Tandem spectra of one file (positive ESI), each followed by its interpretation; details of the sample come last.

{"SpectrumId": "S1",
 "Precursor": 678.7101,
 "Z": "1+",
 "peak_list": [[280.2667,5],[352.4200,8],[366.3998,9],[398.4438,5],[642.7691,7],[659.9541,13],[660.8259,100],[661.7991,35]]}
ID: Likely inorganic or metal-containing ion. This scan alone may not settle the call. RT = 25.1 min

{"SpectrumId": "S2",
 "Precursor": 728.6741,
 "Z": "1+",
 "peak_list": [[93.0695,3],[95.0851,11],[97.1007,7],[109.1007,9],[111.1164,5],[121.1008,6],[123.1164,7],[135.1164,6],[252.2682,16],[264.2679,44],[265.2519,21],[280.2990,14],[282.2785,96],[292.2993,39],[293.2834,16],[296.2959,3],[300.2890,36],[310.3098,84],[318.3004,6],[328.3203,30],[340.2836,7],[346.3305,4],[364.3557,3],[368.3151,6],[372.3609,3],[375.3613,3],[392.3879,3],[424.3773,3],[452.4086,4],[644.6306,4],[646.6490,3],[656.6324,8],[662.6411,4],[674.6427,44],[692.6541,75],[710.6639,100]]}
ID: Assigned ions: 710.6639 C44H88NO5+, 692.6541 C44H86NO4+, 674.6427 C44H84NO3+, 310.3098 C20H40NO+, 282.2785 C18H36NO+, 264.2679 C18H34N+. Tentatively the lipid Cer 44:0;O5 (C44H89NO6, [M+H]+). RT = 25.1 min

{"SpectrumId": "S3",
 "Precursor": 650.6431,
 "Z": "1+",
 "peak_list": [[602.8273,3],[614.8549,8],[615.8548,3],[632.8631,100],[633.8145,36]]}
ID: Best ion formula, uncertain: C42H84NO3+. Much of the strong signal is not assigned to this ion. RT = 25.1 min

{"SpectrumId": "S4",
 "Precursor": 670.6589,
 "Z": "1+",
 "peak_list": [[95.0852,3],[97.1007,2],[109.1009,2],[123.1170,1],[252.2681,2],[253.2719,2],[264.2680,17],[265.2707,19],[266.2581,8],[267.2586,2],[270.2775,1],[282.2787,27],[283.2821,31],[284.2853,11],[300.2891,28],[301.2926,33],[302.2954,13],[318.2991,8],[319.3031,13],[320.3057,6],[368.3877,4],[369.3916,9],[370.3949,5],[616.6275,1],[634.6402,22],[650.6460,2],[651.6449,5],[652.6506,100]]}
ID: Best ion formula, uncertain: C42H86NO4+. What was isolated is the M+2 isotope of that ion. RT = 25.1 min

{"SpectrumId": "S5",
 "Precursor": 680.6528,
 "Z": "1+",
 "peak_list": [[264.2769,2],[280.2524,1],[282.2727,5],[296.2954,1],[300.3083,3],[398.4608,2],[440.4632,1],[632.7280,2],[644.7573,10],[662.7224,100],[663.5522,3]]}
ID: Best ion formula, uncertain: C43H86NO4+. Much of the strong signal is not assigned to this ion. RT = 25.1 min

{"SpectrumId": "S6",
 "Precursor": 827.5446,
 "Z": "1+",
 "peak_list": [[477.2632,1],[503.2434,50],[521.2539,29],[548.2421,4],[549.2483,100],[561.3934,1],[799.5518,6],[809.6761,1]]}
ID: Fragments: 549.2483 C33H33N4O4+, 503.2434 C32H31N4O2+. Best ion formula, uncertain: C53H71N4O4+. RT = 25.2 min.
Structure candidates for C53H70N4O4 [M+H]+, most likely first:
- C=Cc1c(C)c2cc3nc(c4c5[nH]c(cc6nc(cc1[nH]2)C(C)=C6CC)c(C)c5C(=O)C4=O)C(CCC(=O)OCC=C(C)CCCC(C)CCCC(C)CCCC(C)C)C3C (in silico), p=8%
- C=Cc1c(C)c2cc3nc(c4c5[nH]c(cc6nc(cc1[nH]2)C(C=O)=C6CC)c(C)c5C(=O)C4)C(CCC(=O)OCC=C(C)CCCC(C)CCCC(C)CCCC(C)C)C3C (in silico), p=7%
- none of these, p=85%

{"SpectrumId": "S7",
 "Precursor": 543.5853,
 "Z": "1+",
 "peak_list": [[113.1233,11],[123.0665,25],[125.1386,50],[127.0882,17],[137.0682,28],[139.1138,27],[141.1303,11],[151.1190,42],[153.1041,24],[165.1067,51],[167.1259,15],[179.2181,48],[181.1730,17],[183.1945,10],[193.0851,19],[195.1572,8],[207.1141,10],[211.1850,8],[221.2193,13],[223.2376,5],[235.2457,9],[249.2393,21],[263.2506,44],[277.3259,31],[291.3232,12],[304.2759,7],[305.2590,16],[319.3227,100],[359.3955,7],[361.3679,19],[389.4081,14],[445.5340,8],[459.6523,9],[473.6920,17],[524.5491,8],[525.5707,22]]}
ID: Best ion formula, uncertain: C39H75+. This scan alone may not settle the call. Much of the strong signal is not assigned to this ion. RT = 25.2 min

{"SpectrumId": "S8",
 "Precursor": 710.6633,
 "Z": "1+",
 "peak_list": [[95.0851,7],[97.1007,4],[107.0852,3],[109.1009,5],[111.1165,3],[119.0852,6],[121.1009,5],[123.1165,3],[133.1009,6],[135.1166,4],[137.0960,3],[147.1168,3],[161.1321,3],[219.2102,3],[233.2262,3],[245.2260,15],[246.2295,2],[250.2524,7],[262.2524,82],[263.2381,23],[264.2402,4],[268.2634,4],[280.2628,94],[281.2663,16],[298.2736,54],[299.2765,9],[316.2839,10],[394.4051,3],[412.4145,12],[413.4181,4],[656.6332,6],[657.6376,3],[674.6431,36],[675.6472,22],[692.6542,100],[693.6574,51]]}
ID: Fragment formulas: 692.6542 C44H86NO4+, 674.6431 C44H84NO3+, 298.2736 C18H36NO2+, 280.2628 C18H34NO+, 262.2524 C18H32N+, 245.2260 C18H29+. C44H88NO5+; most likely C44H87NO5 as [M+H]+. No structure assigned. RT = 25.2 min

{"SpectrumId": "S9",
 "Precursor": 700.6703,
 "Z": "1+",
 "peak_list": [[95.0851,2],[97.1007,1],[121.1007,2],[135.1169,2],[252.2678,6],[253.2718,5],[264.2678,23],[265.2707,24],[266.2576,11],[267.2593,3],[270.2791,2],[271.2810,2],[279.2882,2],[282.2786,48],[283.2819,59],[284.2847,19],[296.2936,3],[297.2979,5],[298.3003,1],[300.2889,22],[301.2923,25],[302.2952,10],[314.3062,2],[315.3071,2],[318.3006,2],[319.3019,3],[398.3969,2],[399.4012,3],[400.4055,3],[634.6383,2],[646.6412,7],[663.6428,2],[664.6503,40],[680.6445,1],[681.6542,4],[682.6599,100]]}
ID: Best ion formula, uncertain: C43H88NO5+. What was isolated is the M+2 isotope of that ion. RT = 25.2 min

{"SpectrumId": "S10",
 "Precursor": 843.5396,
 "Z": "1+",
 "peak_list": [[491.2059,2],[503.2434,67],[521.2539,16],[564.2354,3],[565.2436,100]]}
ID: Main product ions: 565.2436 C33H33N4O5+, 521.2539 C32H33N4O3+, 503.2434 C32H31N4O2+. Best ion formula, uncertain: C53H71N4O5+. RT = 25.2 min

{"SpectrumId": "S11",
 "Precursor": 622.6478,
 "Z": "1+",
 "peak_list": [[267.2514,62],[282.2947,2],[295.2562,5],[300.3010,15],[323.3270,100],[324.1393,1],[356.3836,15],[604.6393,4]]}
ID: Best ion formula, uncertain: C41H84NO2+. This scan alone may not settle the call. Much of the strong signal is not assigned to this ion. RT = 25.2 min

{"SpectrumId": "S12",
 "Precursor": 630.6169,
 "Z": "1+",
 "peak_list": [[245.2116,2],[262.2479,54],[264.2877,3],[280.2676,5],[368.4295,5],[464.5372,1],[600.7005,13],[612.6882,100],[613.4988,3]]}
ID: Best ion formula, uncertain: C42H80NO2+. Much of the strong signal is not assigned to this ion. RT = 25.2 min

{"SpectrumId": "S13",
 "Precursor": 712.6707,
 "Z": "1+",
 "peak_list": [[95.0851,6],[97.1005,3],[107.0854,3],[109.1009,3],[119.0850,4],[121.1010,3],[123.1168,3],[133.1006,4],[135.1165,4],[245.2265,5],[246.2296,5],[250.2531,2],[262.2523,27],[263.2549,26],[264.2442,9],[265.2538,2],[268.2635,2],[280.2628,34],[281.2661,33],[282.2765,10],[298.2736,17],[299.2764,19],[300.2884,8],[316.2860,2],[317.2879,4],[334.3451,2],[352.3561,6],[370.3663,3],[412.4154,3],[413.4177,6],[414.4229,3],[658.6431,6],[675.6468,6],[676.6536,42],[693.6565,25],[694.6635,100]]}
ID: Ion formula C44H88NO5+; adduct and structure open. What was isolated is the M+2 isotope of that ion. RT = 25.3 min

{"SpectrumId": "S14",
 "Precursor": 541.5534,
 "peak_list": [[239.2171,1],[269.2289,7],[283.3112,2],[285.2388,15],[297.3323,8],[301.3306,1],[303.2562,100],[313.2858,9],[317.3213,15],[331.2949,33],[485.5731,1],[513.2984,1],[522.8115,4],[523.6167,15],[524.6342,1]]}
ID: Best ion formula, uncertain: C35H73O3+. This scan alone may not settle the call. Much of the strong signal is not assigned to this ion. RT = 25.3 min

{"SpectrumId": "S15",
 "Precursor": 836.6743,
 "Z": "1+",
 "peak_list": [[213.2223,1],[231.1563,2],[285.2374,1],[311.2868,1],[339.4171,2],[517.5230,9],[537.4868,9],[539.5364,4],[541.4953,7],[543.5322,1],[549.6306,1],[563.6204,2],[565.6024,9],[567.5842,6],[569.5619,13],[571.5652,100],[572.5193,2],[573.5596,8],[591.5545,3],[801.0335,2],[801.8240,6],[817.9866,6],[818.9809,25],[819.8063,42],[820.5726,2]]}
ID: Fragment formulas: 571.5652 C36H75O4+, 569.5619 C40H73O+, 537.4868 C34H65O4+. Best ion formula, uncertain: C53H90NO6+. RT = 25.4 min

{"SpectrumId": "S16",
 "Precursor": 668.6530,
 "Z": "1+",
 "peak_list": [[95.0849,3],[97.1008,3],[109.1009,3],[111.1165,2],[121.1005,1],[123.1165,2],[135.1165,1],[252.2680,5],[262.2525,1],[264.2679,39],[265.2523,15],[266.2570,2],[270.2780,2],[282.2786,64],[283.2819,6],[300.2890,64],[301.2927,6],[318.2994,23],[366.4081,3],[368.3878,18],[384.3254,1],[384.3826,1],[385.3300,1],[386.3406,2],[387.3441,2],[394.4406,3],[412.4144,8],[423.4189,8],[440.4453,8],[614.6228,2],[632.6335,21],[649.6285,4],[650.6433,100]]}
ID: Main product ions: 650.6433 C42H84NO3+, 300.2890 C18H38NO2+, 282.2786 C18H36NO+, 264.2679 C18H34N+. Probably Cer 42:0;O3, C42H85NO4, as [M+H]+. RT = 25.4 min

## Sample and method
Source given for the study: soil microbial community
Acquired on: LTQ Orbitrap Velos Pro
Time: 10 min after wet-up
Method: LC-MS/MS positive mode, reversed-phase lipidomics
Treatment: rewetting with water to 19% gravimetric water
Material: arid grassland soil
Data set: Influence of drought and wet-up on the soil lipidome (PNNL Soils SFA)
